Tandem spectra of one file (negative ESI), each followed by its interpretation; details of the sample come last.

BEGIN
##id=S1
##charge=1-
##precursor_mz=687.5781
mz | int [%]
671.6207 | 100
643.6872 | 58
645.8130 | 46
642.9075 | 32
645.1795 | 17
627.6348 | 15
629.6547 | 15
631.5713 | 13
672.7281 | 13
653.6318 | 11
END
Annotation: Tentative composition C40H79O8-. Some main peaks are unassigned, so the spectrum may be mixed. Observed at 101.9 min. Collision energy 35.

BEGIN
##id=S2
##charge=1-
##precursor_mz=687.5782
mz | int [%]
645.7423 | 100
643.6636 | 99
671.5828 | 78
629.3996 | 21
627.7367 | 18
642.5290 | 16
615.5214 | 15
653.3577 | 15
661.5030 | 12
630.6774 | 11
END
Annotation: Tentative composition C40H79O8-. Some main peaks are unassigned, so the spectrum may be mixed. Observed at 102.2 min. Collision energy 35.

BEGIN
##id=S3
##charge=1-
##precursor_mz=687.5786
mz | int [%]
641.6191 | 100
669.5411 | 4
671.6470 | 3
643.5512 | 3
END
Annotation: Reads as inorganic or metal-containing ion. Observed at 102.1 min. Collision energy 35.

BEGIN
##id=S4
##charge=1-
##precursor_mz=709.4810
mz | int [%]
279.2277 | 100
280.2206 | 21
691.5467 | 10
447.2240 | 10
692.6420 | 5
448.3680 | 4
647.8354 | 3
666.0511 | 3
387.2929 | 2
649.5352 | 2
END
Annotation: Tentative composition C40H70O8P-. A better scan would help confirm this. Some main peaks are unassigned, so the spectrum may be mixed. Observed at 101.9 min. Collision energy 35.

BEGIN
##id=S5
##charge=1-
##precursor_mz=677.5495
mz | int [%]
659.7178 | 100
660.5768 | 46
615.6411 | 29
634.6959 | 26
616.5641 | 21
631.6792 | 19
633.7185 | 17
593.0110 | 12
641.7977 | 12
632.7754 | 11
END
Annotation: Reads as inorganic or metal-containing ion. Observed at 102.1 min. Collision energy 35.

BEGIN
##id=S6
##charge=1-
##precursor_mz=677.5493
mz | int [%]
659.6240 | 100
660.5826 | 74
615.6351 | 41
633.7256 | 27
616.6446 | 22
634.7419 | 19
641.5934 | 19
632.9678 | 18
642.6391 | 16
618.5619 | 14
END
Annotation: Reads as inorganic or metal-containing ion. Observed at 102.5 min. Collision energy 35.

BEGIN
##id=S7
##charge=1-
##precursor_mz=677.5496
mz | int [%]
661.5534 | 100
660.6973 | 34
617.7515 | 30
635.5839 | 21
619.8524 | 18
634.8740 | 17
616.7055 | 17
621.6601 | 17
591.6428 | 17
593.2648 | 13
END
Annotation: Reads as inorganic or metal-containing ion. Observed at 102.6 min. Collision energy 35.

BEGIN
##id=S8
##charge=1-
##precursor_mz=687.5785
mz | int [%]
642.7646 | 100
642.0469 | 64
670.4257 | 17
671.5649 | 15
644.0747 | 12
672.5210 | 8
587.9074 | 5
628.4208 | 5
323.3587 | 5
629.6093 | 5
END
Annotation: Reads as inorganic or metal-containing ion. A better scan would help confirm this. Observed at 101.9 min. Collision energy 35.

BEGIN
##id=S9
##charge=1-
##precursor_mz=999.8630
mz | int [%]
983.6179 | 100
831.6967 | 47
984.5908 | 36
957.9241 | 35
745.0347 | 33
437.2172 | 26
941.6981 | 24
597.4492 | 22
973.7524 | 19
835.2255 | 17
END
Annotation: Tentative composition C63H115O8-. A better scan would help confirm this. Some main peaks are unassigned, so the spectrum may be mixed. Observed at 101.8 min. Collision energy 35.

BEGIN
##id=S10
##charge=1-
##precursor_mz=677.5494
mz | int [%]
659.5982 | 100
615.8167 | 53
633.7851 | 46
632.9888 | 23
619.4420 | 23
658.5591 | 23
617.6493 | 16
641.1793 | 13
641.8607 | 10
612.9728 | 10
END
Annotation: Reads as inorganic or metal-containing ion. Observed at 102.7 min. Collision energy 35.

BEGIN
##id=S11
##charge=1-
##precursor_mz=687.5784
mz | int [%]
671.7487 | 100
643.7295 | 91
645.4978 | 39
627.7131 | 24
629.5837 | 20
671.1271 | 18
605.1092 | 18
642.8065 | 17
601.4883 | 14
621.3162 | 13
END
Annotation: Reads as inorganic or metal-containing ion. A better scan would help confirm this. Observed at 101.8 min. Collision energy 35.

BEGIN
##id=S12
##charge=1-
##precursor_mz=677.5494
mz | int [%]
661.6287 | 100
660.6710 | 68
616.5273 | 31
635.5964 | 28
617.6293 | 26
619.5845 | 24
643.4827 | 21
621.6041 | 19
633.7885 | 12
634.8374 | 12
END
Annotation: Reads as inorganic or metal-containing ion. Observed at 102.1 min. Collision energy 35.

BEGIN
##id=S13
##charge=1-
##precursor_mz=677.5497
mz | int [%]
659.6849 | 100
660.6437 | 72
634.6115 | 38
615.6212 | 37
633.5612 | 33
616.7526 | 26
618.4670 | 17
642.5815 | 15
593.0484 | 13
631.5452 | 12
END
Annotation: Reads as inorganic or metal-containing ion. Observed at 102.5 min. Collision energy 35.

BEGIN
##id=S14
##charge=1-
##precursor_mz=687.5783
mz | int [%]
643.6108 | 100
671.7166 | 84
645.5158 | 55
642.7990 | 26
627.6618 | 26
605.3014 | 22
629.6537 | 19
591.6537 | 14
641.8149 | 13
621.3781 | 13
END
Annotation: Reads as inorganic or metal-containing ion. A better scan would help confirm this. Observed at 101.8 min. Collision energy 35.

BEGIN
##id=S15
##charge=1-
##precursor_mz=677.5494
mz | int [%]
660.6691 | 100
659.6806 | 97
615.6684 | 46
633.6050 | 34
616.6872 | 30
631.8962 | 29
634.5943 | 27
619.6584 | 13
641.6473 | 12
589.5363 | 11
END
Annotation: Reads as inorganic or metal-containing ion. Observed at 102.0 min. Collision energy 35.

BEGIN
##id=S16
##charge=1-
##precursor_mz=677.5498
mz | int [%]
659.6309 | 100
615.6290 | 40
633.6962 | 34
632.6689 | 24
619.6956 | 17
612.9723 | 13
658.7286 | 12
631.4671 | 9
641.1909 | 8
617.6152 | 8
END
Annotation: Reads as inorganic or metal-containing ion. Observed at 102.6 min. Collision energy 35.

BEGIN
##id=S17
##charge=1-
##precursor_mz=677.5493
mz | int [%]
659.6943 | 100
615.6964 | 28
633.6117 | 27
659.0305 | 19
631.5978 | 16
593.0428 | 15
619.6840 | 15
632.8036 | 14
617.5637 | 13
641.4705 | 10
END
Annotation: Reads as inorganic or metal-containing ion. Observed at 101.7 min. Collision energy 35.

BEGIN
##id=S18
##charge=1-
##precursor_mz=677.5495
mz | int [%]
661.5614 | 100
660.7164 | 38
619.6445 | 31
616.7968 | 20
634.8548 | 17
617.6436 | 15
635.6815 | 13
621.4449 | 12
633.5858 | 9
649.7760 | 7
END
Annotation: Reads as inorganic or metal-containing ion. Observed at 102.1 min. Collision energy 35.

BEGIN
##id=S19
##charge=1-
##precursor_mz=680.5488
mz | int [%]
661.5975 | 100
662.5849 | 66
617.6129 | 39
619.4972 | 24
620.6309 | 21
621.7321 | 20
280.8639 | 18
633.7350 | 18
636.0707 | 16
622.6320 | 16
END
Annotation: Reads as inorganic or metal-containing ion. The spectrum may be mixed. Observed at 102.0 min. Collision energy 35.

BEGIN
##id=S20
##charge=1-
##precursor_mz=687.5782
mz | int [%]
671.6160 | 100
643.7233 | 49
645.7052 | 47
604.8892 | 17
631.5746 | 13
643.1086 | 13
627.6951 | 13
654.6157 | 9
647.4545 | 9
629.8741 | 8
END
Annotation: Reads as inorganic or metal-containing ion. Observed at 102.7 min. Collision energy 35.

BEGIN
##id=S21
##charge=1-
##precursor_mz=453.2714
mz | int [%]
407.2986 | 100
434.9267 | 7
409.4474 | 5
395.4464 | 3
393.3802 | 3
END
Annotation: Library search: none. Formula candidates: C23H41N4OS2- (score 0.25, explains 48%). Observed at 102.2 min. Collision energy 35.

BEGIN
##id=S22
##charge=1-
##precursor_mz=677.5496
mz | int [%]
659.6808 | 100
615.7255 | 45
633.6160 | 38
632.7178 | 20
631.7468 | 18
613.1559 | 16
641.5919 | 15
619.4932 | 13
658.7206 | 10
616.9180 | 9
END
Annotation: Reads as inorganic or metal-containing ion. Observed at 102.7 min. Collision energy 35.

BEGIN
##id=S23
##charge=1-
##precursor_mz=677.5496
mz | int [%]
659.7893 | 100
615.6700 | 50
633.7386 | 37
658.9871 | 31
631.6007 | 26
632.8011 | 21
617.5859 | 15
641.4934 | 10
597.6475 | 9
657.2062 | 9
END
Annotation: Reads as inorganic or metal-containing ion. Observed at 102.2 min. Collision energy 35.

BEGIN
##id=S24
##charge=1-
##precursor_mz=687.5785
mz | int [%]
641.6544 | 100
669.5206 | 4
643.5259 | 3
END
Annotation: Reads as inorganic or metal-containing ion. Observed at 102.1 min. Collision energy 35.

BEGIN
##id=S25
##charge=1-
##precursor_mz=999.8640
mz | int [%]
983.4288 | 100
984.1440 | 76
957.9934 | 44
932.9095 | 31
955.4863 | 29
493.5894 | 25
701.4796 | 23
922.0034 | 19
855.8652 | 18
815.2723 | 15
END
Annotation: Tentative composition C63H115O8-. A better scan would help confirm this. Some main peaks are unassigned, so the spectrum may be mixed. Observed at 101.7 min. Collision energy 35.

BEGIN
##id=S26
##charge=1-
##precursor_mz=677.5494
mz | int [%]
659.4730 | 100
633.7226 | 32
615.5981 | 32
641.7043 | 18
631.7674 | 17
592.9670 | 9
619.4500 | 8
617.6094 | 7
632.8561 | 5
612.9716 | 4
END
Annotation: Reads as inorganic or metal-containing ion. Observed at 101.7 min. Collision energy 35.

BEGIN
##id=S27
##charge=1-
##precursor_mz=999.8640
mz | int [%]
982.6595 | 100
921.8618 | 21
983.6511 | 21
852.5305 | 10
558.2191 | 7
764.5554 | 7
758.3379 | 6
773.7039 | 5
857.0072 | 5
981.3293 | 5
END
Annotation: Tentative composition C63H115O8-. A better scan would help confirm this. Some main peaks are unassigned, so the spectrum may be mixed. Observed at 101.7 min. Collision energy 35.

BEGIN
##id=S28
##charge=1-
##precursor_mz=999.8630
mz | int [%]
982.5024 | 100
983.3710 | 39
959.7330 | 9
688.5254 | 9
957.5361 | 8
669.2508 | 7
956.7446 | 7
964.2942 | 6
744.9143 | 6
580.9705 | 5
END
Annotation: Tentative composition C63H115O8-. A better scan would help confirm this. Some main peaks are unassigned, so the spectrum may be mixed. Observed at 101.7 min. Collision energy 35.

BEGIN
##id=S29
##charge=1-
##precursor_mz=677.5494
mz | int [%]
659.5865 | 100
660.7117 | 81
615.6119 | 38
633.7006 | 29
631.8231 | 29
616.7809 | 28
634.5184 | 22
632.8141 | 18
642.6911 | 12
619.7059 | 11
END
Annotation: Reads as inorganic or metal-containing ion. Observed at 102.0 min. Collision energy 35.

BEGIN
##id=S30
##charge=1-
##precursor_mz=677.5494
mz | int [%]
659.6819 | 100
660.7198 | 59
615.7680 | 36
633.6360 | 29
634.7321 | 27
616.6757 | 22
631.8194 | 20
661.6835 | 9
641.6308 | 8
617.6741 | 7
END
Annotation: Reads as inorganic or metal-containing ion. Observed at 102.5 min. Collision energy 35.

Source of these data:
Instrument: LTQ-FT (Thermo Fisher Scientific)
Sample metadata: blank injection
Dataset: LC-MS analysis of parsley
Repository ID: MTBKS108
